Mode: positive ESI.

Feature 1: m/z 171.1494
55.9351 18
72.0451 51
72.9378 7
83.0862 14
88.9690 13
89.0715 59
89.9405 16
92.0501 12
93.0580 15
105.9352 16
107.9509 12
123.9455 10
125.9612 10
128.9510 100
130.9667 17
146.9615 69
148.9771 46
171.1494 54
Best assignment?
Ion formula probably C9H19N2O+. RT 9.5 min.

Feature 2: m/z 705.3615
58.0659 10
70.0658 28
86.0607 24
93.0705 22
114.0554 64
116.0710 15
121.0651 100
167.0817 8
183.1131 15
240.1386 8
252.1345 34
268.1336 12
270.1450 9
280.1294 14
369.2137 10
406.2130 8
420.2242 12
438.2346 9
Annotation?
Tentatively Antibiotic A-54556B, CC=CC=CC=CC(=O)NC(Cc1ccccc1)C(=O)NC1COC(=O)C2CCCN2C(=O)C(C)NC(=O)C(C)N(C)C(=O)C2CCCN2C1=O or a related isomer (C37H48N6O8, [M+H]+). Confidence 0.70. RT 9.4 min.
Possible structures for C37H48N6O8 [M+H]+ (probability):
  0.70 Antibiotic A-54556B, CC=CC=CC=CC(=O)NC(Cc1ccccc1)C(=O)NC1COC(=O)C2CCCN2C(=O)C(C)NC(=O)C(C)N(C)C(=O)C2CCCN2C1=O
  0.30 other
Assigned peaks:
  58.0659: C3H8N+
  70.0658: C4H8N+
  86.0607: C4H8NO+
  93.0705: C7H9+
  114.0554: C5H8NO2+
  116.0710: C5H10NO2+
  121.0651: C8H9O+
  167.0817: C8H11N2O2+
  183.1131: C9H15N2O2+
  240.1386: C16H18NO+
  252.1345: C12H18N3O3+
  268.1336: C17H18NO2+
  270.1450: C12H20N3O4+
  280.1294: C13H18N3O4+
  369.2137: C17H29N4O5+
  406.2130: C24H28N3O3+
  420.2242: C20H30N5O5+
  438.2346: C20H32N5O6+

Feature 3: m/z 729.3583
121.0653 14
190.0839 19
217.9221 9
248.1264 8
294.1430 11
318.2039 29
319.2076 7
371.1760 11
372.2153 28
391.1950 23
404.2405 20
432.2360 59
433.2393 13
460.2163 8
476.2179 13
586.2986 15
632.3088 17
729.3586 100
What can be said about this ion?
Ion C37H50N6NaO8+, likely [M+Na]+ of C37H50N6O8; structure open. A better scan would help confirm this. Confidence 0.72. RT 9.6 min.
Possible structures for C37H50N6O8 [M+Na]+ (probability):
  0.10 CCCC=CC=CC(=O)NC(Cc1ccccc1)C(=O)NC1COC(=O)C2CCCN2C(=O)C(C)NC(=O)C(C)N(C)C(=O)C2CCCN2C1=O (in silico)
  0.90 other
Assigned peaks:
  121.0653: C8H9O+
  190.0839: C9H13NNaO2+
  248.1264: C12H19NNaO3+
  294.1430: C12H21N3NaO4+
  318.2039: C17H29NNaO3+
  371.1760: C24H23N2O2+
  460.2163: C20H31N5NaO6+
  476.2179: C27H30N3O5+
  586.2986: C28H43N4NaO8+•
  632.3088: C34H42N5O7+ (C3H8NNaO lost)
  729.3586: C37H50N6NaO8+ (precursor)

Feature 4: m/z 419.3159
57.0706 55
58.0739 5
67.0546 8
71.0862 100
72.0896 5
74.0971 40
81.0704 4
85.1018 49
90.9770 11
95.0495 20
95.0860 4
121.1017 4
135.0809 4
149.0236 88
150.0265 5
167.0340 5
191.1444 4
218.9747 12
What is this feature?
Ion C26H43O4+, likely [M+H]+ of C26H42O4; structure open. Class: Benzene and substituted derivatives. Confidence 0.94. RT 9.6 min.
Possible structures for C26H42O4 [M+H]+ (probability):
  0.30 Diisononyl phthalate, CC(C)CCCCCCOC(=O)c1ccccc1C(=O)OCCCCCCC(C)C
  0.05 Bis(3,5,5-trimethylhexyl) phthalate, CC(CCOC(=O)c1ccccc1C(=O)OCCC(C)CC(C)(C)C)CC(C)(C)C
  0.03 bis(2,4-dimethylheptyl) benzene-1,2-dicarboxylate, CCCC(C)CC(C)COC(=O)c1ccccc1C(=O)OCC(C)CC(C)CCC
  0.62 other
Assigned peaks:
  57.0706: C4H9+
  67.0546: C5H7+
  71.0862: C5H11+
  85.1018: C6H13+
  95.0495: C6H7O+
  95.0860: C7H11+
  135.0809: C9H11O+
  149.0236: C8H5O3+
  167.0340: C8H7O4+

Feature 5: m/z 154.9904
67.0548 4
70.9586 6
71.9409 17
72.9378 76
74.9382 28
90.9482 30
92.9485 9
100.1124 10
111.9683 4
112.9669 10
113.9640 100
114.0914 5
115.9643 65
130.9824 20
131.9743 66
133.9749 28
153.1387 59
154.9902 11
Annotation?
Likely inorganic or metal-containing ion. Confidence 0.80. RT 9.5 min.

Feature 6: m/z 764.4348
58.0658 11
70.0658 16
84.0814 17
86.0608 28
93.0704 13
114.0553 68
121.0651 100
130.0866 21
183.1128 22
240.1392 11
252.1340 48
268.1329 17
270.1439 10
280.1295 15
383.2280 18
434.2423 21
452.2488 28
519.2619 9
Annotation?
Ion formula probably C40H58N7O8+. Confidence 0.56. RT 9.5 min.
Assigned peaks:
  58.0658: C3H8N+
  70.0658: C4H8N+
  84.0814: C5H10N+
  86.0608: C4H8NO+
  93.0704: C7H9+
  114.0553: C5H8NO2+
  121.0651: C8H9O+
  130.0866: C6H12NO2+
  183.1128: C9H15N2O2+
  240.1392: C16H18NO+
  252.1340: C12H18N3O3+
  268.1329: C17H18NO2+
  280.1295: C13H18N3O4+
  383.2280: C16H29N7O4+•
  519.2619: C29H35N4O5+

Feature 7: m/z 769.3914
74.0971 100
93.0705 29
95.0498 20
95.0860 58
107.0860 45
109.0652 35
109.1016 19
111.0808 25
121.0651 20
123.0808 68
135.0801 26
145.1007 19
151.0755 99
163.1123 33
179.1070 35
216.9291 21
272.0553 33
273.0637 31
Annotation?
Tentatively CCCNCc1c2c(O)c3c(O)c(C)c4c(c3c1O)C(=O)C(C)(OC=CC(OC)C(C)C(OC(C)=O)C(C)C(O)C(C)C(O)C(C)C=CC=C(C)C(=O)N2)O4 or a related isomer (C41H56N2O12, [M+H]+). Confidence 0.52. RT 9.5 min.
Possible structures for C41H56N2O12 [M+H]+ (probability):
  0.29 CCN(CC)C(=O)COc1cc2c(O)c3c(O)c(C)c4c(c13)C(=O)C(C)(OC=CC(OC)C(C)C(O)C(C)C(O)C(C)C(O)C(C)C=CC=C(C)C(=O)N2)O4
  0.07 CCCNCc1c2c(O)c3c(O)c(C)c4c(c3c1O)C(=O)C(C)(OC=CC(OC)C(C)C(OC(C)=O)C(C)C(O)C(C)C(O)C(C)C=CC=C(C)C(=O)N2)O4
  0.64 other
Assigned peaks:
  74.0971: C4H12N+
  93.0705: C7H9+
  95.0498: C6H7O+
  95.0860: C7H11+
  107.0860: C8H11+
  109.0652: C7H9O+
  109.1016: C8H13+
  111.0808: C7H11O+
  121.0651: C8H9O+
  123.0808: C8H11O+
  135.0801: C9H11O+
  145.1007: C11H13+
  151.0755: C9H11O2+
  163.1123: C11H15O+
  179.1070: C11H15O2+
  272.0553: C14H10NO5+
  273.0637: C14H11NO5+•

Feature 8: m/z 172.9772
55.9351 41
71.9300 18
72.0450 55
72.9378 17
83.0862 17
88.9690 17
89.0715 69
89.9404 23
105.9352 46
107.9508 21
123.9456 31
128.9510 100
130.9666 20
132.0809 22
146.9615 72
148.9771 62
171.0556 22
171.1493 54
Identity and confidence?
Likely inorganic or metal-containing ion. Confidence 0.80. RT 9.5 min.

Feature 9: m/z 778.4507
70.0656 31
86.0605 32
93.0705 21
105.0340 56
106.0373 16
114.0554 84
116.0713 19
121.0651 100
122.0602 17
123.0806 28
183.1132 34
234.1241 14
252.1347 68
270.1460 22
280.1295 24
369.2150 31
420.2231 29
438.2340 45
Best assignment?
Small ions: 123.0806 C8H11O+, 122.0602 C7H8NO+, 121.0651 C8H9O+, 114.0554 C5H8NO2+, 93.0705 C7H9+, 86.0605 C4H8NO+, 70.0656 C4H8N+. RT 9.5 min.

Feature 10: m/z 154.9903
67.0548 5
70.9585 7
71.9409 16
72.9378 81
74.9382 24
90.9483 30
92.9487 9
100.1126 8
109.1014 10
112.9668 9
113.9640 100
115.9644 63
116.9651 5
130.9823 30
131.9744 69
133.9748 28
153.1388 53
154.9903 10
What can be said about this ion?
Likely inorganic or metal-containing ion. Confidence 0.80. RT 9.3 min.

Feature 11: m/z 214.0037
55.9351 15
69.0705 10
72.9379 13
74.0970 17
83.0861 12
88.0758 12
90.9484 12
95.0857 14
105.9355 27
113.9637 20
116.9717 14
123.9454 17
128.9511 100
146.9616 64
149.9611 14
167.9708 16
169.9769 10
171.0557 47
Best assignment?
Likely inorganic or metal-containing ion. Confidence 0.80. RT 9.5 min.

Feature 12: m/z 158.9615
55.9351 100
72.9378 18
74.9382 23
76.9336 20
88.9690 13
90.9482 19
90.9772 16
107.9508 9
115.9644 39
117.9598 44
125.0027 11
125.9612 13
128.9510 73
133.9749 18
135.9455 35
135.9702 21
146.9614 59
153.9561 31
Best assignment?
Likely inorganic or metal-containing ion. Confidence 0.80. RT 9.4 min.

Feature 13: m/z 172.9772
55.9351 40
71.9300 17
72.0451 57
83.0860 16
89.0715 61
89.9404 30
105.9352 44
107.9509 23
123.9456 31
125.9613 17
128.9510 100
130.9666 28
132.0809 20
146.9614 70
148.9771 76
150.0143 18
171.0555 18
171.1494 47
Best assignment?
Likely inorganic or metal-containing ion. Confidence 0.80. RT 9.4 min.

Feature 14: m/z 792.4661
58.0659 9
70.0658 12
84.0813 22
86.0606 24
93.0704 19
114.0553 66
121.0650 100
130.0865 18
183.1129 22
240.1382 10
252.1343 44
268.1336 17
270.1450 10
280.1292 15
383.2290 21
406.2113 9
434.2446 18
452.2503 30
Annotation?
Small ions: 130.0865 C6H12NO2+, 121.0650 C8H9O+, 114.0553 C5H8NO2+, 93.0704 C7H9+, 86.0606 C4H8NO+, 84.0813 C5H10N+. RT 9.5 min.

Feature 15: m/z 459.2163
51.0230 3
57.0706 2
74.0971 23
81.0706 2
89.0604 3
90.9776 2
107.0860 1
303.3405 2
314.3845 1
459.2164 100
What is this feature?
Small ions: 107.0860 C8H11+, 51.0230 C4H3+. RT 9.5 min.

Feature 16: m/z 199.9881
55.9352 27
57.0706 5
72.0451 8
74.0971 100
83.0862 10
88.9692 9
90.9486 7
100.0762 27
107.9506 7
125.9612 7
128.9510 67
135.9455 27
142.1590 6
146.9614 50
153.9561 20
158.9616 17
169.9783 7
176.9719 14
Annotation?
Likely inorganic or metal-containing ion. Confidence 0.80. RT 9.5 min.

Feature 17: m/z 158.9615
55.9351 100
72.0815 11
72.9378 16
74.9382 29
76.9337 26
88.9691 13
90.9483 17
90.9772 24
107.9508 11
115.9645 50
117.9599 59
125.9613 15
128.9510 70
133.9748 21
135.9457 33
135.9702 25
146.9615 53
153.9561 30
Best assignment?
Likely inorganic or metal-containing ion. A better scan would help confirm this. Confidence 0.78. RT 9.5 min.

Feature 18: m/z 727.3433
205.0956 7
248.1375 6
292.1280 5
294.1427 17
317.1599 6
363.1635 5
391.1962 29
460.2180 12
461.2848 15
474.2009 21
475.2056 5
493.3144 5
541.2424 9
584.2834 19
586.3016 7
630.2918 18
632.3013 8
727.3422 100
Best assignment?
Tentatively Antibiotic A-54556B, CC=CC=CC=CC(=O)NC(Cc1ccccc1)C(=O)NC1COC(=O)C2CCCN2C(=O)C(C)NC(=O)C(C)N(C)C(=O)C2CCCN2C1=O or a related isomer (C37H48N6O8, [M+Na]+). Class: Peptidomimetics. Confidence 0.58. RT 9.4 min.
Possible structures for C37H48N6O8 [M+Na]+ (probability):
  0.58 Antibiotic A-54556B, CC=CC=CC=CC(=O)NC(Cc1ccccc1)C(=O)NC1COC(=O)C2CCCN2C(=O)C(C)NC(=O)C(C)N(C)C(=O)C2CCCN2C1=O
  0.42 other
Assigned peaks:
  205.0956: C9H14N2NaO2+
  248.1375: C11H19N3NaO2+
  292.1280: C12H19N3NaO4+
  294.1427: C12H21N3NaO4+
  317.1599: C15H25O7+
  391.1962: C17H28N4NaO5+
  460.2180: C20H31N5NaO6+
  474.2009: C25H29N3NaO5+
  727.3422: C37H48N6NaO8+ (precursor)

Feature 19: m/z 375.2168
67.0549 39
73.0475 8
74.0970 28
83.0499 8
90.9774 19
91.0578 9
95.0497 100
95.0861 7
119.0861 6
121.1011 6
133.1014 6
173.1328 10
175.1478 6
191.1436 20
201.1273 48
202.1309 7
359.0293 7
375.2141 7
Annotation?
Tentatively Forskolin, C=CC1(C)CC(=O)C2(O)C(C)(O1)C(OC(C)=O)C(O)C1C(C)(C)CCC(O)C12C or a related isomer (C22H34O7, [M+H-2H2O]+). Class: Prenol lipids. Confidence 0.68. RT 9.4 min.
Possible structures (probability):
  0.30 Forskolin, C=CC1(C)CC(=O)C2(O)C(C)(O1)C(OC(C)=O)C(O)C1C(C)(C)CCC(O)C12C as [M+H-2H2O]+
  0.12 Isoforskolin, C=CC1(C)CC(=O)C2(O)C(C)(O1)C(O)C(OC(C)=O)C1C(C)(C)CCC(O)C12C as [M+H-2H2O]+
  0.09 C=CC1(C)CC(=O)C2(O)C(C)(O1)C(OC(C)=O)C=C1C(C)(C)CCC(O)C12C as [M+H-H2O]+
  0.49 other
Assigned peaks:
  67.0549: C5H7+
  83.0499: C5H7O+
  95.0497: C6H7O+
  95.0861: C7H11+
  119.0861: C9H11+
  121.1011: C9H13+
  133.1014: C10H13+
  173.1328: C13H17+
  175.1478: C13H19+
  191.1436: C13H19O+
  201.1273: C14H17O+
  375.2141: C22H31O5+ (precursor)

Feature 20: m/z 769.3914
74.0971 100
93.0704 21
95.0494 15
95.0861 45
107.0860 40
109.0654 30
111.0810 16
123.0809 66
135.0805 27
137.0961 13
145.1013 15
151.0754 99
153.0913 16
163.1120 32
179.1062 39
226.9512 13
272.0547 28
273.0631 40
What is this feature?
Tentatively CCCNCc1c2c(O)c3c(O)c(C)c4c(c3c1O)C(=O)C(C)(OC=CC(OC)C(C)C(OC(C)=O)C(C)C(O)C(C)C(O)C(C)C=CC=C(C)C(=O)N2)O4 or a related isomer (C41H56N2O12, [M+H]+). Confidence 0.52. RT 9.5 min.
Possible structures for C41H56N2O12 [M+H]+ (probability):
  0.29 CCN(CC)C(=O)COc1cc2c(O)c3c(O)c(C)c4c(c13)C(=O)C(C)(OC=CC(OC)C(C)C(O)C(C)C(O)C(C)C(O)C(C)C=CC=C(C)C(=O)N2)O4
  0.07 CCCNCc1c2c(O)c3c(O)c(C)c4c(c3c1O)C(=O)C(C)(OC=CC(OC)C(C)C(OC(C)=O)C(C)C(O)C(C)C(O)C(C)C=CC=C(C)C(=O)N2)O4
  0.64 other
Assigned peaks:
  74.0971: C4H12N+
  93.0704: C7H9+
  95.0494: C6H7O+
  95.0861: C7H11+
  107.0860: C8H11+
  109.0654: C7H9O+
  111.0810: C7H11O+
  123.0809: C8H11O+
  135.0805: C9H11O+
  137.0961: C9H13O+
  145.1013: C11H13+
  151.0754: C9H11O2+
  153.0913: C9H13O2+
  163.1120: C11H15O+
  179.1062: C11H15O2+
  273.0631: C14H11NO5+•

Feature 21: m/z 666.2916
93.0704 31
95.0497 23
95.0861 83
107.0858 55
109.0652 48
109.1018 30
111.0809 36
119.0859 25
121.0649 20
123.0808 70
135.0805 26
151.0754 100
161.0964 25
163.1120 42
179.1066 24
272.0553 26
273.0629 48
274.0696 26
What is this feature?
Ion C36H44NO11+, likely [M+H]+ of C36H43NO11; structure open. Confidence 0.83. RT 9.5 min.
Assigned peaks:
  93.0704: C7H9+
  95.0497: C6H7O+
  95.0861: C7H11+
  107.0858: C8H11+
  109.0652: C7H9O+
  109.1018: C8H13+
  111.0809: C7H11O+
  119.0859: C9H11+
  121.0649: C8H9O+
  123.0808: C8H11O+
  135.0805: C9H11O+
  151.0754: C9H11O2+
  161.0964: C11H13O+
  163.1120: C11H15O+
  179.1066: C11H15O2+
  272.0553: C14H10NO5+
  273.0629: C14H11NO5+•
  274.0696: C11H14O8+•

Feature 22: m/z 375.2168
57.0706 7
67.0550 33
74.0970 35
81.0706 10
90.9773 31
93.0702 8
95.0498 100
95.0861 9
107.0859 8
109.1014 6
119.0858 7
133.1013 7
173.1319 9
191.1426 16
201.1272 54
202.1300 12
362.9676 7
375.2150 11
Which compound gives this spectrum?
Tentatively Forskolin, C=CC1(C)CC(=O)C2(O)C(C)(O1)C(OC(C)=O)C(O)C1C(C)(C)CCC(O)C12C or a related isomer (C22H34O7, [M+H-2H2O]+). Confidence 0.68. RT 9.5 min.
Possible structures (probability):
  0.30 Forskolin, C=CC1(C)CC(=O)C2(O)C(C)(O1)C(OC(C)=O)C(O)C1C(C)(C)CCC(O)C12C as [M+H-2H2O]+
  0.12 Isoforskolin, C=CC1(C)CC(=O)C2(O)C(C)(O1)C(O)C(OC(C)=O)C1C(C)(C)CCC(O)C12C as [M+H-2H2O]+
  0.09 C=CC1(C)CC(=O)C2(O)C(C)(O1)C(OC(C)=O)C=C1C(C)(C)CCC(O)C12C as [M+H-H2O]+
  0.49 other
Assigned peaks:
  57.0706: C4H9+
  67.0550: C5H7+
  81.0706: C6H9+
  93.0702: C7H9+
  95.0498: C6H7O+
  95.0861: C7H11+
  107.0859: C8H11+
  109.1014: C8H13+
  119.0858: C9H11+
  133.1013: C10H13+
  173.1319: C13H17+
  191.1426: C13H19O+
  201.1272: C14H17O+
  375.2150: C22H31O5+ (precursor)

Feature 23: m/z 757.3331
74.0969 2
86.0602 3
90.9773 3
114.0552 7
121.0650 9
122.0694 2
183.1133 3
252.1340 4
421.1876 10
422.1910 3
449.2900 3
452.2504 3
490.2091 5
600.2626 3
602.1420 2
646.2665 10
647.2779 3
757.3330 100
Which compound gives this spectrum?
Small ions: 121.0650 C8H9O+, 114.0552 C5H8NO2+, 86.0602 C4H8NO+, 74.0969 C4H12N+. RT 9.5 min.

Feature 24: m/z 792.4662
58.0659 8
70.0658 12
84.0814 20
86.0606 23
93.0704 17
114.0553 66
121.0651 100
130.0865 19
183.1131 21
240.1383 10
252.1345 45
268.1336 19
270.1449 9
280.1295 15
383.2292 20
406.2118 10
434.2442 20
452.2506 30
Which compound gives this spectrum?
Small ions: 130.0865 C6H12NO2+, 121.0651 C8H9O+, 114.0553 C5H8NO2+, 93.0704 C7H9+, 86.0606 C4H8NO+. RT 9.4 min.

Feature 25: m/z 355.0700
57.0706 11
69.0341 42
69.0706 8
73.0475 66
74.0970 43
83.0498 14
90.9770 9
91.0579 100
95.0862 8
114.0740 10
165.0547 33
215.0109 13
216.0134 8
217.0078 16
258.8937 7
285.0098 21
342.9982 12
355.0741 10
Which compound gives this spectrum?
Likely siloxane background ion. A better scan would help confirm this. Confidence 0.93. RT 9.4 min.

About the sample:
Instrument: Q Exactive HF
Preparation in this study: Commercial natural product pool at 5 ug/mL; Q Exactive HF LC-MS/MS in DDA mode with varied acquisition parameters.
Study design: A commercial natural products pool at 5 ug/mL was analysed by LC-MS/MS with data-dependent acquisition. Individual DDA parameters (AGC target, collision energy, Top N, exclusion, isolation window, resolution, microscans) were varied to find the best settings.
Sample metadata: dose: 5 ug/mL; method: DDA, isolation window setting 4; material: commercial natural products pool
Project: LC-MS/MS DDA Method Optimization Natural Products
